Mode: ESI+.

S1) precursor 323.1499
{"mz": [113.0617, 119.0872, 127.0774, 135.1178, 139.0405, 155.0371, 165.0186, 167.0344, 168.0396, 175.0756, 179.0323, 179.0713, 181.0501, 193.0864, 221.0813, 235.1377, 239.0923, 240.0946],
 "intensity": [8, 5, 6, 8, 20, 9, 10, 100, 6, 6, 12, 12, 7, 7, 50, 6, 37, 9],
 "assignment": ["", "", "", "C10H15+", "C7H7O3+", "", "C8H5O4+", "C8H7O4+", "", "C11H11O2+", "", "C10H11O3+", "C9H9O4+", "C11H13O3+", "C12H13O4+", "", "C12H15O5+ (C5H8O lost)", ""]}
Call: C17H23O6+; most likely C17H22O6 as [M+H]+. No structure assigned. Estimated probability 0.77. Retention 394 s.

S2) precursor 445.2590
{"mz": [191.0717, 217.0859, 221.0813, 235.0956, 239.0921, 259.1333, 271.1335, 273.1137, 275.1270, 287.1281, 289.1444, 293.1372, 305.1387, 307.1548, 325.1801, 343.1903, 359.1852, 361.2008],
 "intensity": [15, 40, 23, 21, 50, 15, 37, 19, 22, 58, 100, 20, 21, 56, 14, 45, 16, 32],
 "assignment": ["C11H11O3+", "C13H13O3+", "C12H13O4+", "", "C12H15O5+", "C16H19O3+", "C17H19O3+", "C16H17O4+", "", "C17H19O4+", "C17H21O4+", "", "C17H21O5+", "C17H23O5+", "C21H25O3+", "C21H27O4+", "C21H27O5+ (C5H10O lost)", ""]}
Call: Tentative composition C26H37O6+. Estimated probability 0.77. Retention 396 s.

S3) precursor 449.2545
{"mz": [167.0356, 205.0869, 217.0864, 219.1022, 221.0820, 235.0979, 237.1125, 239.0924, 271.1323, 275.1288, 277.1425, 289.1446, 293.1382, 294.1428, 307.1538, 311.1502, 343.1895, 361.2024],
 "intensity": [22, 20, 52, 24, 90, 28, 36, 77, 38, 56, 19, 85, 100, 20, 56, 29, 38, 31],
 "assignment": ["C8H7O4+", "C12H13O3+", "C13H13O3+", "C13H15O3+", "C12H13O4+", "C13H15O4+", "C13H17O4+", "C12H15O5+", "", "C16H19O4+", "", "C17H21O4+", "", "", "", "C16H23O6+", "", "C21H29O5+ (C4H8O2 lost)"]}
Call: Tentative composition C25H37O7+. Estimated probability 0.90. Retention 397 s.

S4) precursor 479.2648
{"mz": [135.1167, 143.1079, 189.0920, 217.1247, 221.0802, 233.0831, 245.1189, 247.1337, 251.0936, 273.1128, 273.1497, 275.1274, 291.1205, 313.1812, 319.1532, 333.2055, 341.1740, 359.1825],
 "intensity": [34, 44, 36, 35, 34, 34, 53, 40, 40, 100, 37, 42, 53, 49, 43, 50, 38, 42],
 "assignment": ["C10H15+", "C8H15O2+", "C12H13O2+", "", "", "C13H13O4+", "C15H17O3+", "C15H19O3+", "C13H15O5+", "C16H17O4+", "C17H21O3+", "", "", "C20H25O3+", "", "", "", ""]}
Call: C26H39O8+; most likely C26H38O8 as [M+H]+. No structure assigned. A better scan would help confirm this. Estimated probability 0.79. Retention 402 s.

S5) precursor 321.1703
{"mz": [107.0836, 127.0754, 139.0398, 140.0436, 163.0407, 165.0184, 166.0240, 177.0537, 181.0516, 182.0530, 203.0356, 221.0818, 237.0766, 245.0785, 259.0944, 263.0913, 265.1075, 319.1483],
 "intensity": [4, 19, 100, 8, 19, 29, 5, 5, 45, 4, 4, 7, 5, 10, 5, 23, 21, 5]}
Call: Neutral losses: C4H8 to 265.1075. Low-mass fragments fit 139.0398 C7H7O3+. Retention 402 s.

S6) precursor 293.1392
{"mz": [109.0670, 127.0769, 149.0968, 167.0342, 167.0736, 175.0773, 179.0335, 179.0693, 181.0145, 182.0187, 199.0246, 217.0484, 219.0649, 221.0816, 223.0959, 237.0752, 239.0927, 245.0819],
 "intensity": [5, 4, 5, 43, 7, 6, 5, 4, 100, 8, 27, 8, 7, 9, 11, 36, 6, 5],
 "assignment": ["", "C7H11O2+", "C10H13O+", "C8H7O4+", "", "", "", "", "C8H5O5+", "", "", "", "", "C12H13O4+ (C4H8O lost)", "", "", "C12H15O5+ (C4H6 lost)", "C14H13O4+ (C2H8O lost)"]}
Call: Tentative composition C16H21O5+. Estimated probability 0.61. Retention 409 s.

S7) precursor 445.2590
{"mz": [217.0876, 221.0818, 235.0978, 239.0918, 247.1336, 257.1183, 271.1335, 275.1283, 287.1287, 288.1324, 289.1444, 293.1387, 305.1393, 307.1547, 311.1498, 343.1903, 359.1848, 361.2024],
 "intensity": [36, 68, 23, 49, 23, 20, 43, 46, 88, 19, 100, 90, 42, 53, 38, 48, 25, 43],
 "assignment": ["C13H13O3+", "C12H13O4+", "C13H15O4+", "C12H15O5+", "C15H19O3+", "C16H17O3+", "C17H19O3+", "C16H19O4+", "C17H19O4+", "", "C17H21O4+", "C16H21O5+", "C17H21O5+", "C17H23O5+", "C16H23O6+", "C21H27O4+", "", "C21H29O5+ (C5H8O lost)"]}
Call: Tentative composition C26H37O6+. Estimated probability 0.77. Retention 410 s.

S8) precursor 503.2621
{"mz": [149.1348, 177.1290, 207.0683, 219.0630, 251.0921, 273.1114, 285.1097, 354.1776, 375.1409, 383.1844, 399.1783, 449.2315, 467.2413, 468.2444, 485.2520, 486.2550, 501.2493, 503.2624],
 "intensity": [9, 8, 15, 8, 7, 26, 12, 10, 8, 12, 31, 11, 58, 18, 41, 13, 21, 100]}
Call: Neutral losses: H2O to 485.2520, 2 H2O to 467.2413, 3 H2O to 449.2315. Retention 411 s.

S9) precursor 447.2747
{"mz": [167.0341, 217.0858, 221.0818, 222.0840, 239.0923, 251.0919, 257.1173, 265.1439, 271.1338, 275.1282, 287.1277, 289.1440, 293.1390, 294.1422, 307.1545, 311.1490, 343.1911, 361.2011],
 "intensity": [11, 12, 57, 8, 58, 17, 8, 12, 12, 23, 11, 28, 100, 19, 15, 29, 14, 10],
 "assignment": ["C8H7O4+", "", "C12H13O4+", "", "C12H15O5+", "C13H15O5+", "C16H17O3+", "C15H21O4+", "C17H19O3+", "C16H19O4+", "C17H19O4+", "C17H21O4+", "C16H21O5+", "", "C17H23O5+", "C16H23O6+", "C21H27O4+", "C21H29O5+ (C5H10O lost)"]}
Call: C26H39O6+; most likely C26H38O6 as [M+H]+. No structure assigned. Estimated probability 0.82. Retention 412 s.

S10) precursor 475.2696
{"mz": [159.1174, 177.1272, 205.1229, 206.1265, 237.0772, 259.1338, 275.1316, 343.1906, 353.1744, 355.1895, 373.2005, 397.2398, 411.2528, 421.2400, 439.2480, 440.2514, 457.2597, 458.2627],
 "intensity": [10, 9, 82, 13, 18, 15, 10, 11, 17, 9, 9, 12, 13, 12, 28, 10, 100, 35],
 "assignment": ["C12H15+", "", "C13H17O2+", "", "C12H13O5+", "C16H19O3+", "", "C21H27O4+", "", "", "", "C25H33O4+ (C2H6O3 lost)", "C26H35O4+ (CH2O2 + H2O lost)", "C27H33O4+ (3 H2O lost)", "C27H35O5+ (2 H2O lost)", "", "C27H37O6+ (H2O lost)", ""]}
Call: Tentative composition C27H39O7+. Estimated probability 0.89. Retention 414 s.

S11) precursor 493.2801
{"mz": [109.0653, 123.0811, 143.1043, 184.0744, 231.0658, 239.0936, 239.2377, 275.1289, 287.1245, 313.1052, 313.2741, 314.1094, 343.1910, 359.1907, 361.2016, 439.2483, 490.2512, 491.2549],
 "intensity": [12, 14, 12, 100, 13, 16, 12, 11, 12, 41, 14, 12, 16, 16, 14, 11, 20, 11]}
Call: Neutral losses: 3 H2O to 439.2483. Low-mass fragments fit 123.0811 C8H11O+. Retention 414 s.

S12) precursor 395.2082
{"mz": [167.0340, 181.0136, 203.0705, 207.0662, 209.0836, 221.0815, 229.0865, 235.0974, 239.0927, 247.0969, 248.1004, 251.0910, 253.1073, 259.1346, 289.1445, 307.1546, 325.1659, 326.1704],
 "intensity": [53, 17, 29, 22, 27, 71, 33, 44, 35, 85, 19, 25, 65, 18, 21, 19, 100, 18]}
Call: Unassigned. Retention 417 s.

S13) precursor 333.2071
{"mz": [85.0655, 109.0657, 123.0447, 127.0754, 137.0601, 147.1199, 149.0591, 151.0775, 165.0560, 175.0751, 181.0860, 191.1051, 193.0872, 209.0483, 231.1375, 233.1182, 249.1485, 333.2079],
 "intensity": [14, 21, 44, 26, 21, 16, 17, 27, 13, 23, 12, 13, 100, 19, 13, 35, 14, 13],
 "assignment": ["C5H9O+", "C7H9O+", "C7H7O2+", "C7H11O2+", "C8H9O2+", "", "", "", "C9H9O3+", "", "C10H13O3+", "", "C11H13O3+", "", "", "C14H17O3+", "C15H21O3+ (C5H8O lost)", "C20H29O4+ precursor"]}
Call: C20H29O4+; most likely C20H28O4 as [M+H]+. No structure assigned. Estimated probability 0.71. Retention 427 s.

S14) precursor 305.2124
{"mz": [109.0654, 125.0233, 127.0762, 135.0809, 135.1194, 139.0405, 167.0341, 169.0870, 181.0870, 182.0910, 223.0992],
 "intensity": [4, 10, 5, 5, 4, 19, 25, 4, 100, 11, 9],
 "assignment": ["C7H9O+", "C6H5O3+", "C7H11O2+", "C9H11O+", "", "C7H7O3+", "", "", "C10H13O3+", "", ""]}
Call: C19H29O3+; most likely C19H28O3 as [M+H]+. No structure assigned. Estimated probability 0.84. Retention 427 s.

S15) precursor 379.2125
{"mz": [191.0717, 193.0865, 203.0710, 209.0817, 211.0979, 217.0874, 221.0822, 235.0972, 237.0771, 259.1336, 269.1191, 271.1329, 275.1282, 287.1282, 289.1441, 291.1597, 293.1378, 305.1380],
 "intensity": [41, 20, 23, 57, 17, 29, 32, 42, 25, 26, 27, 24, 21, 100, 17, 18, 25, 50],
 "assignment": ["C11H11O3+", "C11H13O3+", "C12H11O3+", "C11H13O4+", "C11H15O4+", "C13H13O3+", "C12H13O4+", "C13H15O4+", "C12H13O5+", "C16H19O3+", "", "", "C16H19O4+", "", "C17H21O4+ (C4H10O2 lost)", "C17H23O4+ (C4H8O2 lost)", "", ""]}
Call: C21H31O6+; most likely C21H30O6 as [M+H]+. No structure assigned. Estimated probability 0.96. Retention 428 s.

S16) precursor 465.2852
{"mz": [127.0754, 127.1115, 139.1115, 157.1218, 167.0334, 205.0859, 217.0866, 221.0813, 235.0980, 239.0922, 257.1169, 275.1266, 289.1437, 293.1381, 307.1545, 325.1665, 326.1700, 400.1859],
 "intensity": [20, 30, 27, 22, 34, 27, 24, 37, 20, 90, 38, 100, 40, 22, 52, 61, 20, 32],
 "assignment": ["C7H11O2+", "C8H15O+", "C9H15O+", "", "", "C12H13O3+", "C13H13O3+", "C12H13O4+", "C13H15O4+", "C12H15O5+", "", "", "C17H21O4+", "", "C17H23O5+", "C17H25O6+", "", ""]}
Call: Tentative composition C26H41O7+. Another ion of the same compound would help confirm this. Estimated probability 0.71. Retention 433 s.

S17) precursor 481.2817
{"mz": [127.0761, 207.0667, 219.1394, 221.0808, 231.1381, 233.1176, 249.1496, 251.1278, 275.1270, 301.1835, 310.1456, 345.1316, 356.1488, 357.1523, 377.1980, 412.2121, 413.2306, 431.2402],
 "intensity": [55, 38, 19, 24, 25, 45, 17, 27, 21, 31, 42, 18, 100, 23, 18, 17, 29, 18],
 "assignment": ["C7H11O2+", "C11H11O4+", "C14H19O2+", "C12H13O4+", "C15H19O2+", "C14H17O3+", "C15H21O3+", "C14H19O4+", "", "", "", "", "C17H24O8+•", "", "C21H29O6+", "C21H32O8+•", "", ""]}
Call: Tentative composition C26H41O8+. Another ion of the same compound would help confirm this. Estimated probability 0.71. Retention 434 s.

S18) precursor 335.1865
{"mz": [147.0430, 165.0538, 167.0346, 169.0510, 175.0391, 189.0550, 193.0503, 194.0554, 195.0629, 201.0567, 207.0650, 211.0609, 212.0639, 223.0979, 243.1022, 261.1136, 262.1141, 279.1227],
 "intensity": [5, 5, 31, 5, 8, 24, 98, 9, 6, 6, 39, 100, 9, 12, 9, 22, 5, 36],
 "assignment": ["", "", "C8H7O4+", "C8H9O4+", "C10H7O3+", "C11H9O3+", "C10H9O4+", "", "", "", "", "C10H11O5+", "", "C12H15O4+", "", "C15H17O4+ (C4H10O lost)", "", "C15H19O5+ (C4H8 lost)"]}
Call: C19H27O5+; most likely C19H26O5 as [M+H]+. No structure assigned. Estimated probability 0.76. Retention 437 s.

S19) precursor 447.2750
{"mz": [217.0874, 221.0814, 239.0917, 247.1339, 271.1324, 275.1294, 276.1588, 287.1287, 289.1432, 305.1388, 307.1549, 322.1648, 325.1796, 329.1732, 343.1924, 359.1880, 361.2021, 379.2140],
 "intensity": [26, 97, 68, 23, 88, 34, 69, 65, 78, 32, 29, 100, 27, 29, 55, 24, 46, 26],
 "assignment": ["C13H13O3+", "C12H13O4+", "C12H15O5+", "C15H19O3+", "", "C16H19O4+", "", "C17H19O4+", "", "C17H21O5+", "C17H23O5+", "", "", "", "C21H27O4+", "C21H27O5+ (C5H12O lost)", "C21H29O5+ (C5H10O lost)", "C21H31O6+ (C5H8 lost)"]}
Call: Tentative composition C26H39O6+. Estimated probability 0.82. Retention 439 s.

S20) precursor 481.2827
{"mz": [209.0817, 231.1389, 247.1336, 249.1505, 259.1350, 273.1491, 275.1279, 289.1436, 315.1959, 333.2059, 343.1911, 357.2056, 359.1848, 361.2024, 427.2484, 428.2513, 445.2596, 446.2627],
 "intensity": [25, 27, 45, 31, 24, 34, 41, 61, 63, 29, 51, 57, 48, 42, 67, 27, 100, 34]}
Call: Formula candidates: C27H37N4O4+ (score 0.17, explains 91%). Retention 440 s.

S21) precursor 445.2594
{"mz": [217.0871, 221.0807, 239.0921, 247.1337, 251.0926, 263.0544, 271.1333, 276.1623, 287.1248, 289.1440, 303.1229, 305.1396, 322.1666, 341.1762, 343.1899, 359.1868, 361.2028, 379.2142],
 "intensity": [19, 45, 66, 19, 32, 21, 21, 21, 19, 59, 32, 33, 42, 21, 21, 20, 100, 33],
 "assignment": ["C13H13O3+", "", "C12H15O5+", "C15H19O3+", "C13H15O5+", "", "C17H19O3+", "", "", "C17H21O4+", "C17H19O5+", "C17H21O5+", "", "C21H25O4+", "", "C21H27O5+ (C5H10O lost)", "C21H29O5+ (C5H8O lost)", "C21H31O6+ (C5H6 lost)"]}
Call: Tentative composition C26H37O6+. Estimated probability 0.60. Retention 440 s.
Chance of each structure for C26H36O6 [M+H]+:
- CCCCC(O)c1cc(=O)oc2c(C(=O)C(C)CC)c(OC)c(CC=C(C)C)c(OC)c12, p=0.12
- not listed, p=0.88

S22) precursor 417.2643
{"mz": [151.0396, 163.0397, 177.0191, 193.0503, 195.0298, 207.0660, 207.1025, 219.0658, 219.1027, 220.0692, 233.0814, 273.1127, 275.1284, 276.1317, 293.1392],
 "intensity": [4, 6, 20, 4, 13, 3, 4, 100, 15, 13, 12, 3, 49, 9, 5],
 "assignment": ["", "C9H7O3+", "C9H5O4+", "", "C9H7O5+", "", "C12H15O3+", "C12H11O4+", "C13H15O3+", "", "C13H13O4+", "", "C16H19O4+", "", "C16H21O5+"]}
Call: C25H37O5+; most likely C25H36O5 as [M+H]+. No structure assigned. Estimated probability 0.86. Retention 441 s.

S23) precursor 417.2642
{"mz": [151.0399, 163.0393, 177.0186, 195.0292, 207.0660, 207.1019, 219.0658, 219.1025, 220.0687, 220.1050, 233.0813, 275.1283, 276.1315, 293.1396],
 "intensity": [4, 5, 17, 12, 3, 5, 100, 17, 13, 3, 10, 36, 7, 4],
 "assignment": ["C8H7O3+", "C9H7O3+", "C9H5O4+", "C9H7O5+", "", "C12H15O3+", "C12H11O4+", "C13H15O3+", "", "", "C13H13O4+", "C16H19O4+", "", "C16H21O5+"]}
Call: C25H37O5+; most likely C25H36O5 as [M+H]+. No structure assigned. Estimated probability 0.86. Retention 443 s.

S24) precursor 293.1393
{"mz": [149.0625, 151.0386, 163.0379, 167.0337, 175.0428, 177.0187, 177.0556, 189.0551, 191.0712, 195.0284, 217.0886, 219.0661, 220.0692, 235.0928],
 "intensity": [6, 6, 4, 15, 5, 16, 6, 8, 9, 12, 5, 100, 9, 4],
 "assignment": ["", "", "", "", "", "C9H5O4+", "C10H9O3+", "C11H9O3+", "C11H11O3+", "", "", "C12H11O4+ (C4H10O lost)", "", ""]}
Call: C16H21O5+; most likely C16H20O5 as [M+H]+. No structure assigned. Estimated probability 0.80. Retention 444 s.

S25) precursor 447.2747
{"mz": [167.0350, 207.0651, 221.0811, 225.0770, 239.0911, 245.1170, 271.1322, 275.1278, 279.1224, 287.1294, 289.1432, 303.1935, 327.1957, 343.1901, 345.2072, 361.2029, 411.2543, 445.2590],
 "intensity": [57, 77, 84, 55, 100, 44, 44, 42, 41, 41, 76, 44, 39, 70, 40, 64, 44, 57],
 "assignment": ["C8H7O4+", "C11H11O4+", "C12H13O4+", "C11H13O5+", "", "", "", "C16H19O4+", "", "C17H19O4+", "", "", "C21H27O3+", "", "C21H29O4+", "C21H29O5+ (C5H10O lost)", "C26H35O4+ (2 H2O lost)", ""]}
Call: The ion is C26H39O6+. Estimated probability 0.92. Retention 446 s.

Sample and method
Source given for the study: food fermentation metagenome
Instrument: maXis
Study design: Untargeted LC-MS/MS metabolomics of a plate of fermented food samples (pickles, yogurt, tempeh, miso, bread, chocolate, salami and others) from the Global FoodOmics project. Samples are ethanol extracts with no designed treatment comparison; foods differ by type.
Preparation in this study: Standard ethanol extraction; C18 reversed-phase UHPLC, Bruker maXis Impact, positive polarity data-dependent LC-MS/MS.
This injection: food description: Styrian Golding hops pellet; method: maXis Impact, C18 RP-UHPLC, positive mode LC-MS/MS; extract: ethanol; dose: 10 uL injection; material: Grain_mixtures_zoo_foods_other_plant
Data set: GFOP - Food - Plate4 fermented
